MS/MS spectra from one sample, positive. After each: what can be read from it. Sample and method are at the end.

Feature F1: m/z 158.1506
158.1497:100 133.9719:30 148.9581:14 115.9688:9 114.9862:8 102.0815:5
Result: Reads as inorganic or metal-containing ion. A better scan would help confirm this. It comes off at 411 s.

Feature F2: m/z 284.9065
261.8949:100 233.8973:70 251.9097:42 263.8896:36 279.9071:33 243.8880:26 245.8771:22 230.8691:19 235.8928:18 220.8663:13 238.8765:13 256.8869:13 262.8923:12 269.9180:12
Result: Reads as inorganic or metal-containing ion. It comes off at 421 s.

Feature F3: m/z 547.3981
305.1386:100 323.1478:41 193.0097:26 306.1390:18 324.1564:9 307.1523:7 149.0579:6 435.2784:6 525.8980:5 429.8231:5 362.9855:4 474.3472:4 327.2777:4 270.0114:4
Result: Likely formula C33H54O6 ([M+H]+, ion C33H55O6+). Class: Benzene and substituted derivatives. It comes off at 431 s.
Ranked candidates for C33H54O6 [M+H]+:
- 30% Tris(2-ethylhexyl)trimellitate, CCCCC(CC)COC(=O)c1ccc(C(=O)OCC(CC)CCCC)c(C(=O)OCC(CC)CCCC)c1
- 14% trioctyl benzene-1,2,4-tricarboxylate, CCCCCCCCOC(=O)c1ccc(C(=O)OCCCCCCCC)c(C(=O)OCCCCCCCC)c1
- 9% tris(6-methylheptyl) benzene-1,2,4-tricarboxylate, CC(C)CCCCCOC(=O)c1ccc(C(=O)OCCCCCC(C)C)c(C(=O)OCCCCCC(C)C)c1
- 4% trioctan-2-yl benzene-1,2,4-tricarboxylate, CCCCCCC(C)OC(=O)c1ccc(C(=O)OC(C)CCCCCC)c(C(=O)OC(C)CCCCCC)c1
- 43% something else
Assigned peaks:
- 149.0579 C9H9O2+
- 305.1386 C17H21O5+
- 307.1523 C17H23O5+
- 323.1478 C17H23O6+

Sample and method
Source: Homo sapiens
Instrument: maXis
Study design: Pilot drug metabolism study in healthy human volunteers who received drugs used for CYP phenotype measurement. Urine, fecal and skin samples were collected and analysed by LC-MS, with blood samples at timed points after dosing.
Run details: material: feces; clinical group: healthy
Project: DrugMetabolism
Tags: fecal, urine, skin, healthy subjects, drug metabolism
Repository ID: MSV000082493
